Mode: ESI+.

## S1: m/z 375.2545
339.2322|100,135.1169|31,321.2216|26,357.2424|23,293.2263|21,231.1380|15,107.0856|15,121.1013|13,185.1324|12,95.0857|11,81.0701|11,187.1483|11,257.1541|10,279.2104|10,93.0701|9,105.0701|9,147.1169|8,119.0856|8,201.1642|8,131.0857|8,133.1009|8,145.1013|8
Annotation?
[M+H]+ of C23H34O4; a weak lead is Digitoxigenin, CC12CCC(O)CC1CCC1C2CCC2(C)C(C3=CC(=O)OC3)CCC12O or something close to it. Estimated probability 0.57. Retention time: 234 s.
Annotated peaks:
81.0701: C6H9+
93.0701: C7H9+
95.0857: C7H11+
105.0701: C8H9+
107.0856: C8H11+
119.0856: C9H11+
121.1013: C9H13+
131.0857: C10H11+
133.1009: C10H13+
135.1169: C10H15+
145.1013: C11H13+
147.1169: C11H15+
185.1324: C14H17+
187.1483: C14H19+
201.1642: C15H21+
231.1380: C15H19O2+
257.1541: C17H21O2+
279.2104: C21H27+ loss of C2H8O4
293.2263: C22H29+ loss of CH6O4
321.2216: C23H29O+ loss of 3 H2O
339.2322: C23H31O2+ loss of 2 H2O
357.2424: C23H33O3+ loss of H2O
Candidates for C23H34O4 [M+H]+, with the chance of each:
Digitoxigenin, CC12CCC(O)CC1CCC1C2CCC2(C)C(C3=CC(=O)OC3)CCC12O 0.18
CC12CCC(O)CC1CCC1C2CCC2(C)C1CCC2(O)C1=CC(=O)OC1 0.04
not listed 0.78

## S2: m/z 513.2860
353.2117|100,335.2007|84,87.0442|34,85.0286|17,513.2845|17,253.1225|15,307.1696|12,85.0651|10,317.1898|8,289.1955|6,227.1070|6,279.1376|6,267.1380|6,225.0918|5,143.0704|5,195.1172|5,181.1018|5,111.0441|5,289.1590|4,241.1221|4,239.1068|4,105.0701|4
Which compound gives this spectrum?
Ion formula probably C30H41O7+. Estimated probability 0.82. Retention time: 259 s.
Annotated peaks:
85.0286: C4H5O2+
85.0651: C5H9O+
87.0442: C4H7O2+
105.0701: C8H9+
111.0441: C6H7O2+
143.0704: C7H11O3+
181.1018: C14H13+
195.1172: C15H15+
225.0918: C15H13O2+
227.1070: C15H15O2+
239.1068: C16H15O2+
241.1221: C16H17O2+
253.1225: C17H17O2+
267.1380: C18H19O2+
279.1376: C19H19O2+
289.1590: C21H21O+
289.1955: C22H25+
307.1696: C21H23O2+
317.1898: C23H25O+
335.2007: C23H27O2+
353.2117: C23H29O3+
513.2845: C30H41O7+ precursor

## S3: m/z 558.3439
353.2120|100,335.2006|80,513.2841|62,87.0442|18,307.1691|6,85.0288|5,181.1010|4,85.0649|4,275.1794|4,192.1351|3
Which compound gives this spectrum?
Ion formula probably C32H48NO7+. Estimated probability 0.62. Retention time: 259 s.
Annotated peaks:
85.0288: C4H5O2+
87.0442: C4H7O2+
181.1010: C14H13+
307.1691: C21H23O2+
335.2006: C23H27O2+
353.2120: C23H29O3+
513.2841: C30H41O7+ loss of C2H7N

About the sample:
Organism: Cucumis melo
Acquired on: Q Exactive
Run details: treatment: Bacillus FZB42; material: root
Project: bacterized plants
